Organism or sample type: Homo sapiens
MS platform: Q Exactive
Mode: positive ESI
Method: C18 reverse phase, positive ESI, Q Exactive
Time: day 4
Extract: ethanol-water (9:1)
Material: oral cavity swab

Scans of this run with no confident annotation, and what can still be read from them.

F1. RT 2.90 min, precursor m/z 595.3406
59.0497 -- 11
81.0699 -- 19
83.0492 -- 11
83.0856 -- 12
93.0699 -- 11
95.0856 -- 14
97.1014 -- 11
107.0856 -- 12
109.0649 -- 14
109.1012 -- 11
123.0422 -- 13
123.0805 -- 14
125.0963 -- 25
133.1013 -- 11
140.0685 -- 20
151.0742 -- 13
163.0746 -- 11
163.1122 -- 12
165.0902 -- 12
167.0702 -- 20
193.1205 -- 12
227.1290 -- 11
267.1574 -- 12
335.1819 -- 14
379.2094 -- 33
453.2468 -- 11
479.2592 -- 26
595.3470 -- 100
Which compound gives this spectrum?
Low-mass fragments fit 163.1122 C11H15O+, 109.1012 C8H13+, 107.0856 C8H11+, 97.1014 C7H13+, 95.0856 C7H11+, 93.0699 C7H9+, 83.0856 C6H11+, 81.0699 C6H9+, 59.0497 C3H7O+.

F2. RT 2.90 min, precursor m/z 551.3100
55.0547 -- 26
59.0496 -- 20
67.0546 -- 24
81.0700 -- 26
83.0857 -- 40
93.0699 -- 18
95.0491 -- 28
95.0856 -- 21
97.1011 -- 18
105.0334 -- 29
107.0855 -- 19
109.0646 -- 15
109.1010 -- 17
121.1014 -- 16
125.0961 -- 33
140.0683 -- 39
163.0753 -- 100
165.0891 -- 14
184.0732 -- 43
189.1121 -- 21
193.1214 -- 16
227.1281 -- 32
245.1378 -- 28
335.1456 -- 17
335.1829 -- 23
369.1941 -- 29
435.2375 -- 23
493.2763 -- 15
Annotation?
Low-mass fragments fit 109.1010 C8H13+, 107.0855 C8H11+, 97.1011 C7H13+, 95.0856 C7H11+, 93.0699 C7H9+, 83.0857 C6H11+, 81.0700 C6H9+, 67.0546 C5H7+, 59.0496 C3H7O+, 55.0547 C4H7+. Ranked ion formulas (unconfirmed): C32H43N2O6+ (score 0.13, explains 94%).

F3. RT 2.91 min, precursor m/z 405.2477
55.0547 -- 22 (C4H7+)
67.0545 -- 11 (C5H7+)
69.0338 -- 6 (C4H5O+)
69.0701 -- 6 (C5H9+)
79.0544 -- 16 (C6H7+)
81.0700 -- 10 (C6H9+)
83.0856 -- 23 (C6H11+)
97.1012 -- 84 (C7H13+)
98.1044 -- 5
107.0855 -- 25 (C8H11+)
125.0961 -- 100
126.0994 -- 8
135.0804 -- 7
143.1067 -- 13 (C8H15O2+)
153.0910 -- 10 (C9H13O2+)
171.1015 -- 20 (C9H15O3+)
189.1121 -- 68 (C9H17O4+)
190.1155 -- 7
199.1327 -- 7 (C11H19O3+)
217.1435 -- 33 (C11H21O4+ loss of C9H16O4)
218.1467 -- 4
227.1278 -- 36 (C12H19O4+ loss of C8H18O4)
228.1311 -- 5
245.1381 -- 37 (C12H21O5+ loss of C8H16O3)
246.1417 -- 5
369.2271 -- 17 (C20H33O6+ loss of 2 H2O)
387.2377 -- 57 (C20H35O7+ loss of H2O)
388.2413 -- 13
What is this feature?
Best ion formula, uncertain: C20H37O8+.

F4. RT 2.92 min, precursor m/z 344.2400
71.0494 -- 13 (C4H7O+)
81.0700 -- 16 (C6H9+)
95.0855 -- 18 (C7H11+)
99.0440 -- 49 (C5H7O2+)
105.0335 -- 15 (C7H5O+)
107.0855 -- 15 (C8H11+)
109.0647 -- 17 (C7H9O+)
109.1012 -- 17 (C8H13+)
123.0803 -- 16
125.0960 -- 18
127.1117 -- 26 (C8H15O+)
137.0961 -- 17 (C9H13O+)
141.0909 -- 12 (C8H13O2+)
145.1012 -- 15 (C11H13+ loss of C7H21NO5)
155.1066 -- 26 (C9H15O2+ loss of C9H19NO3)
163.0753 -- 20 (C10H11O2+ loss of C8H23NO3)
163.1117 -- 25 (C11H15O+ loss of C7H19NO4)
191.1066 -- 14
193.1223 -- 14
205.1223 -- 70
209.1172 -- 17
211.1327 -- 15 (C12H19O3+ loss of C6H15NO2)
223.1329 -- 100
224.1363 -- 14
273.1844 -- 21 (C18H25O2+ loss of H9NO3)
291.1948 -- 70 (C18H27O3+ loss of 2 H2O + NH3)
309.2052 -- 70 (C18H29O4+ loss of H2O + NH3)
310.2087 -- 14
What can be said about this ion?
Ion C18H34NO5+, likely [M+NH4]+ of C18H30O5; structure open. This scan alone may not settle the call.

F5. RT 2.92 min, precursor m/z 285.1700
57.0339 -- 14 (C3H5O+)
81.0336 -- 88 (C5H5O+)
81.0700 -- 23 (C6H9+)
83.0856 -- 47 (C6H11+)
85.0285 -- 20 (C4H5O2+)
91.0542 -- 15 (C7H7+ loss of C8H18O5)
93.0698 -- 15 (C7H9+ loss of C8H16O5)
95.0491 -- 37 (C6H7O+ loss of C9H18O4)
105.0698 -- 17 (C8H9+ loss of C7H16O5)
107.0854 -- 21 (C8H11+ loss of C7H14O5)
111.0804 -- 31 (C7H11O+ loss of C8H14O4)
119.0855 -- 19 (C9H11+ loss of C6H14O5)
121.1010 -- 16
125.0961 -- 23
133.1011 -- 15
143.1066 -- 16 (C8H15O2+ loss of C7H10O3)
147.1167 -- 25 (C11H15+ loss of C4H10O5)
149.0597 -- 28 (C9H9O2+ loss of C6H16O3)
157.1012 -- 24 (C12H13+ loss of C3H12O5)
163.0754 -- 15
175.1116 -- 32 (C12H15O+ loss of C3H10O4)
193.1222 -- 100 (C12H17O2+ loss of C3H8O3)
194.1256 -- 15
197.1170 -- 18 (C11H17O3+ loss of C4H8O2)
211.1329 -- 43 (C12H19O3+ loss of C3H6O2)
251.1275 -- 12 (C14H19O4+ loss of CH6O)
267.1586 -- 23 (C15H23O4+ loss of H2O)
285.1691 -- 43 (C15H25O5+ (precursor))
Which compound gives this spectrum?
Ion C15H25O5+, likely [M+H]+ of C15H24O5; structure open.
Structure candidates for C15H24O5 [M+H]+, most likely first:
- CCC=CCC1C(=O)CCC1CC(=O)OCC(O)CO, p=0.15
- O=C(CCCCCCCc1ccco1)OCC(O)CO (in silico), p=0.05
- none of these, p=0.80

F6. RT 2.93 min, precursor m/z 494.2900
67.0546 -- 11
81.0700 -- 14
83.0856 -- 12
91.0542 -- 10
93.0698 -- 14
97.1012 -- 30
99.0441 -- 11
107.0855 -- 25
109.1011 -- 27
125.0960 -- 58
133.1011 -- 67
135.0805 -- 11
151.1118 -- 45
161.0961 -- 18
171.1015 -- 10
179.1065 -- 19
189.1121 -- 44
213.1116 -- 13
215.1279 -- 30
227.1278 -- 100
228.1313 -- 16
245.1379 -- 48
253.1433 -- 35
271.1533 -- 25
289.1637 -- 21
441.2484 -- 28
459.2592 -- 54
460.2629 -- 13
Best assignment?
Low-mass fragments fit 109.1011 C8H13+, 107.0855 C8H11+, 97.1012 C7H13+, 93.0698 C7H9+, 91.0542 C7H7+, 83.0856 C6H11+, 81.0700 C6H9+, 67.0546 C5H7+. Ranked ion formulas (unconfirmed): C27H44NO5S+ (score 0.13, explains 97%).

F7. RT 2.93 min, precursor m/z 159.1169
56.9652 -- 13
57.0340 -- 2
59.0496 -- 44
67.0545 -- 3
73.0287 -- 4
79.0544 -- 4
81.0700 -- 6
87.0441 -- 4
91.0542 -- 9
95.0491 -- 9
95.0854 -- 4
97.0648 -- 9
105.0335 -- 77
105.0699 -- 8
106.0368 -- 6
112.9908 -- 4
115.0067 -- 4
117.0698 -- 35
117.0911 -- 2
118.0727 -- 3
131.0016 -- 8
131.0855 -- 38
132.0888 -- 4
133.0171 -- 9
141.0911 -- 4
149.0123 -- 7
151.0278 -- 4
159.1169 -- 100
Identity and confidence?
Composition C12H15+; not identified further. This scan alone may not settle the call.

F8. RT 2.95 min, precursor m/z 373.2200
55.0547 -- 28 (C4H7+)
59.0496 -- 29 (C3H7O+)
71.0494 -- 28 (C4H7O+)
81.0700 -- 42 (C6H9+)
83.0492 -- 27 (C5H7O+)
83.0856 -- 60 (C6H11+)
93.0699 -- 44 (C7H9+)
95.0491 -- 29 (C6H7O+)
95.0855 -- 45 (C7H11+)
97.1012 -- 47 (C7H13+)
99.0440 -- 40 (C5H7O2+)
107.0855 -- 59 (C8H11+)
109.0647 -- 35 (C7H9O+)
109.1011 -- 35 (C8H13+)
111.0804 -- 45 (C7H11O+)
119.0856 -- 27 (C9H11+)
121.1011 -- 28
123.0805 -- 41
125.0961 -- 100
133.1012 -- 30
137.0962 -- 27 (C9H13O+)
141.0909 -- 27 (C8H13O2+)
149.0963 -- 31 (C10H13O+)
167.1067 -- 26 (C10H15O2+)
169.0860 -- 32 (C9H13O3+)
175.0965 -- 48 (C8H15O4+ loss of C11H18O3)
189.1121 -- 34 (C9H17O4+ loss of C10H16O3)
251.1638 -- 30 (C15H23O3+ loss of C4H10O4)
Which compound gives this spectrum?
Ion C19H33O7+, likely [M+H]+ of C19H32O7; structure open.

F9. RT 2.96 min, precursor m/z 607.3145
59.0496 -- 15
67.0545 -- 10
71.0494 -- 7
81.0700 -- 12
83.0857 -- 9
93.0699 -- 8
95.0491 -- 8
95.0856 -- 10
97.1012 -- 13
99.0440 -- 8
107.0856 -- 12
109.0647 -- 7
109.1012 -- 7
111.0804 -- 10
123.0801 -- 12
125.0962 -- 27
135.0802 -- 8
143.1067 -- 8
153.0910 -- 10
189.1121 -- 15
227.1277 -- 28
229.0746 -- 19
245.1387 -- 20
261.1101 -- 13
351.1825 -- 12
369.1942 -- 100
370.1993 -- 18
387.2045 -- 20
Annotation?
Low-mass fragments fit 109.1012 C8H13+, 107.0856 C8H11+, 97.1012 C7H13+, 95.0856 C7H11+, 93.0699 C7H9+, 83.0857 C6H11+, 81.0700 C6H9+, 67.0545 C5H7+, 59.0496 C3H7O+. Ranked ion formulas (unconfirmed): C29H53O9P2+ (score 0.22, explains 100%).

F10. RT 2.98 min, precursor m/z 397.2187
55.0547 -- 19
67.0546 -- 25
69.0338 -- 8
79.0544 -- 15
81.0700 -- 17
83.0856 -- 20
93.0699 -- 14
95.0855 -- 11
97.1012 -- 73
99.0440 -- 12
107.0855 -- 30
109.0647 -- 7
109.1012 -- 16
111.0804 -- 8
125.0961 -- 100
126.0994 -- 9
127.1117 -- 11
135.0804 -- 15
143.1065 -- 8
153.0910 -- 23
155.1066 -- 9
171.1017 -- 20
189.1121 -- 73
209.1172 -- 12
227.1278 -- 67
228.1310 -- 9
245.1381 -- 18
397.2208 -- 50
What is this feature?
Low-mass fragments fit 109.1012 C8H13+, 107.0855 C8H11+, 97.1012 C7H13+, 95.0855 C7H11+, 93.0699 C7H9+, 83.0856 C6H11+, 81.0700 C6H9+, 79.0544 C6H7+, 67.0546 C5H7+, 55.0547 C4H7+. Ranked ion formulas (unconfirmed): C21H33O7+ (score 0.20, explains 100%).

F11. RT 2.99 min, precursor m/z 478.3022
55.0547 -- 10 (C4H7+)
59.0496 -- 100 (C3H7O+)
71.0494 -- 5 (C4H7O+)
81.0700 -- 5 (C6H9+)
83.0493 -- 15 (C5H7O+)
85.0649 -- 5 (C5H9O+)
93.0699 -- 5 (C7H9+)
95.0855 -- 5 (C7H11+)
97.1012 -- 6 (C7H13+)
99.0441 -- 7 (C5H7O2+)
101.0597 -- 9 (C5H9O2+)
107.0856 -- 9 (C8H11+)
109.0649 -- 5 (C7H9O+)
109.1012 -- 6 (C8H13+)
111.0441 -- 5 (C6H7O2+)
121.1013 -- 5
123.0804 -- 6
125.0961 -- 14
163.1118 -- 8 (C11H15O+)
181.1224 -- 10 (C11H17O2+)
191.1066 -- 10 (C12H15O2+)
217.1433 -- 7 (C11H21O4+)
227.1278 -- 15 (C12H19O4+)
245.1381 -- 5 (C12H21O5+)
283.1536 -- 7
425.2539 -- 9 (C23H37O7+ loss of 2 H2O + NH3)
443.2648 -- 16 (C23H39O8+ loss of H2O + NH3)
444.2672 -- 5
What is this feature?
Ion C23H44NO9+, likely [M+NH4]+ of C23H40O9; structure open.

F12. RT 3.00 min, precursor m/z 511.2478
59.0496 -- 7 (C3H7O+)
71.0494 -- 7 (C4H7O+)
83.0494 -- 7 (C5H7O+)
85.0651 -- 6 (C5H9O+)
93.0699 -- 9 (C7H9+)
95.0492 -- 7 (C6H7O+)
95.0855 -- 8 (C7H11+)
97.1012 -- 7 (C7H13+)
99.0441 -- 10 (C5H7O2+)
107.0856 -- 13 (C8H11+)
109.0648 -- 10 (C7H9O+)
109.1011 -- 8 (C8H13+)
119.0855 -- 7 (C9H11+)
121.1011 -- 8
123.0806 -- 9
125.0961 -- 21
127.0753 -- 7 (C7H11O2+)
135.0804 -- 7
137.0958 -- 6 (C9H13O+)
143.1069 -- 7 (C8H15O2+)
149.0960 -- 6 (C10H13O+)
153.0914 -- 6 (C9H13O2+)
183.1018 -- 7 (C10H15O3+)
245.1369 -- 7
267.1201 -- 60 (C12H20NaO5+)
268.1236 -- 7
323.1468 -- 22
511.2485 -- 100 (C24H40NaO10+ (precursor))
What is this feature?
Best ion formula, uncertain: C24H40NaO10+.

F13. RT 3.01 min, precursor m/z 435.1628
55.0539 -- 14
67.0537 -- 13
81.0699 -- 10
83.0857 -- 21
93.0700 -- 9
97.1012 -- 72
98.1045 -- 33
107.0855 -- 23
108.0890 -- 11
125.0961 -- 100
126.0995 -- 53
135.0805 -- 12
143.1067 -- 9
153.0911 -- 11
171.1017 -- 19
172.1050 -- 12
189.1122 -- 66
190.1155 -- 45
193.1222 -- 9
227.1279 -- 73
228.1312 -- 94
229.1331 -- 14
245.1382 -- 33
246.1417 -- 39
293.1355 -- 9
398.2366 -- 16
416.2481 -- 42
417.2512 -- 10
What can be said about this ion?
Low-mass fragments fit 107.0855 C8H11+, 97.1012 C7H13+, 93.0700 C7H9+, 83.0857 C6H11+, 81.0699 C6H9+, 67.0537 C5H7+, 55.0539 C4H7+.

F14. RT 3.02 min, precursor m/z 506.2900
59.0496 -- 5 (C3H7O+)
67.0546 -- 5 (C5H7+)
79.0544 -- 5 (C6H7+)
81.0701 -- 6 (C6H9+)
83.0857 -- 5 (C6H11+)
93.0699 -- 7 (C7H9+)
95.0855 -- 5 (C7H11+)
97.1012 -- 17 (C7H13+)
107.0856 -- 11 (C8H11+)
109.1012 -- 5 (C8H13+)
121.1012 -- 20
125.0961 -- 30
135.1168 -- 10 (C10H15+)
139.1118 -- 13 (C9H15O+)
145.1012 -- 6 (C11H13+)
163.1118 -- 17 (C11H15O+)
171.1017 -- 7 (C9H15O3+)
181.1223 -- 7 (C11H17O2+)
185.1174 -- 5 (C10H17O3+)
189.1122 -- 26 (C9H17O4+)
227.1280 -- 100 (C12H19O4+)
228.1314 -- 13
245.1383 -- 73 (C12H21O5+)
246.1417 -- 9
251.1254 -- 5 (C12H20NaO4+)
301.1640 -- 14 (C16H24NNaO3+•)
471.2589 -- 27
472.2617 -- 7
Annotation?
Best ion formula, uncertain: C26H45NNaO5S+. This ion alone may not settle the call.

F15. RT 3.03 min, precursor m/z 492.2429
59.0496 -- 15 (C3H7O+)
71.0494 -- 8 (C4H7O+)
81.0700 -- 8 (C6H9+)
83.0493 -- 9 (C5H7O+)
91.0542 -- 14 (C7H7+)
93.0700 -- 13 (C7H9+)
95.0492 -- 52 (C6H7O+)
99.0441 -- 8 (C5H7O2+)
105.0699 -- 14 (C8H9+)
107.0856 -- 11 (C8H11+)
109.0648 -- 9 (C7H9O+)
117.0699 -- 95 (C9H9+)
118.0733 -- 9
121.0648 -- 12 (C8H9O+)
125.0962 -- 16
129.0699 -- 13 (C10H9+)
131.0856 -- 29 (C10H11+)
133.1012 -- 36
147.0805 -- 8 (C10H11O+)
157.1013 -- 31 (C12H13+)
175.1118 -- 100 (C12H15O+)
176.1152 -- 12
193.1223 -- 8 (C12H17O2+)
227.1277 -- 12 (C12H19O4+)
235.1329 -- 49 (C14H19O3+)
295.1534 -- 11 (C16H23O5+ loss of C6H15NO6)
335.1829 -- 16 (C19H27O5+ loss of C3H11NO6)
355.1764 -- 8 (C18H27O7+ loss of C4H11NO4)
What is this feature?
Ion C22H38NO11+, likely [M+NH4]+ of C22H34O11; structure open.

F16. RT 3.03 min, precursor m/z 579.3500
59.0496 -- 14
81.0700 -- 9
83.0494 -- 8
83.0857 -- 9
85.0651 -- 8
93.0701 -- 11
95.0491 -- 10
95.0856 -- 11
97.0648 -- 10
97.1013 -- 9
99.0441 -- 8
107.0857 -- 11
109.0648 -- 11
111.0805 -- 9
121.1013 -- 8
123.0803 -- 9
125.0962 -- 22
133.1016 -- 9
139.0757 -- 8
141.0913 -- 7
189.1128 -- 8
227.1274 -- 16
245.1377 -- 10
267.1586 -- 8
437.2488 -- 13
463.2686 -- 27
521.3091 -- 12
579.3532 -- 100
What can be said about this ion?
Low-mass fragments fit 141.0913 C8H13O2+, 107.0857 C8H11+, 97.1013 C7H13+, 95.0856 C7H11+, 93.0701 C7H9+, 83.0857 C6H11+, 81.0700 C6H9+, 59.0496 C3H7O+. Ranked ion formulas (unconfirmed): C32H51O9+ (score 0.27, explains 95%); C30H52NaO9+ (score 0.14, explains 100%).

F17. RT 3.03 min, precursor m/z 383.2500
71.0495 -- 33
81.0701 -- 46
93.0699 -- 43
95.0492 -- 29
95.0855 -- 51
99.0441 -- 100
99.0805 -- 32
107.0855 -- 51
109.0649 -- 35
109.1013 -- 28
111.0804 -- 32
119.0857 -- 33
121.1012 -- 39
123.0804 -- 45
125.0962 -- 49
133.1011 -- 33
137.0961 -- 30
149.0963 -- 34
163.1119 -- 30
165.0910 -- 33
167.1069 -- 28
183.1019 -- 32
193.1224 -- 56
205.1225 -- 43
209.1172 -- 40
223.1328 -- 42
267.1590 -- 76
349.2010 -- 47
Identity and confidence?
Low-mass fragments fit 119.0857 C9H11+, 109.1013 C8H13+, 107.0855 C8H11+, 95.0855 C7H11+, 93.0699 C7H9+, 81.0701 C6H9+, 71.0495 C4H7O+.

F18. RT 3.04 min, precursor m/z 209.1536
71.0494 -- 43 (C4H7O+ loss of C9H14O)
81.0700 -- 13 (C6H9+ loss of C7H12O2)
85.0649 -- 15 (C5H9O+ loss of C8H12O)
93.0699 -- 24 (C7H9+ loss of C6H12O2)
95.0856 -- 14 (C7H11+ loss of C6H10O2)
99.0441 -- 70 (C5H7O2+ loss of C8H14)
99.0805 -- 8 (C6H11O+ loss of C7H10O)
105.0699 -- 11 (C8H9+ loss of C5H12O2)
107.0856 -- 19 (C8H11+ loss of C5H10O2)
109.0648 -- 12 (C7H9O+ loss of C6H12O)
109.1012 -- 15 (C8H13+ loss of C5H8O2)
111.0805 -- 13 (C7H11O+ loss of C6H10O)
119.0856 -- 11 (C9H11+ loss of C4H10O2)
121.1012 -- 12
123.0805 -- 100
124.0838 -- 9
127.1118 -- 8 (C8H15O+ loss of C5H6O)
131.0856 -- 11 (C10H11+ loss of C3H10O2)
133.1012 -- 45
135.0804 -- 19
139.0390 -- 24
149.0963 -- 8 (C10H13O+ loss of C3H8O)
149.1326 -- 15 (C11H17+ loss of C2H4O2)
151.1118 -- 59 (C10H15O+ loss of C3H6O)
153.0911 -- 20 (C9H13O2+ loss of C4H8)
173.1326 -- 19 (C13H17+ loss of 2 H2O)
191.1431 -- 14 (C13H19O+ loss of H2O)
209.1538 -- 20 (C13H21O2+ (precursor))
Which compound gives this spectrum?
Ion C13H21O2+, likely [M+H]+ of C13H20O2; structure open.
Structure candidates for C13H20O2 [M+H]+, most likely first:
- CC(=O)C=CC12OC1(C)CCCC2(C)C, p=0.11
- 3,5,5-trimethyl-4-(3-oxobutyl)cyclohex-2-en-1-one, CC(=O)CCC1C(C)=CC(=O)CC1(C)C, p=0.09
- none of these, p=0.80

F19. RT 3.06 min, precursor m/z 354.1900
59.0496 -- 60 (C3H7O+)
67.0546 -- 46 (C5H7+)
81.0701 -- 74 (C6H9+)
83.0493 -- 46 (C5H7O+)
93.0699 -- 70 (C7H9+)
95.0492 -- 80 (C6H7O+)
95.0856 -- 79 (C7H11+)
99.0441 -- 50 (C5H7O2+)
99.0803 -- 45 (C6H11O+)
105.0699 -- 63 (C8H9+)
107.0855 -- 86 (C8H11+)
109.0648 -- 50 (C7H9O+)
109.1013 -- 53 (C8H13+)
111.0805 -- 48 (C7H11O+)
117.0699 -- 61 (C9H9+)
121.1012 -- 51
123.0805 -- 66
125.0960 -- 78
131.0855 -- 61 (C10H11+)
133.1012 -- 100
135.0805 -- 46
149.0962 -- 43 (C10H13O+)
153.0911 -- 48 (C9H13O2+)
163.0755 -- 81 (C10H11O2+ loss of C6H18NNaO4)
167.1067 -- 55 (C10H15O2+ loss of C6H14NNaO4)
175.1119 -- 77 (C12H15O+ loss of C4H14NNaO5)
235.1325 -- 55 (C14H19O3+ loss of C2H10NNaO3)
319.1904 -- 41
What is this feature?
Best ion formula, uncertain: C16H29NNaO6+. This ion alone may not settle the call.
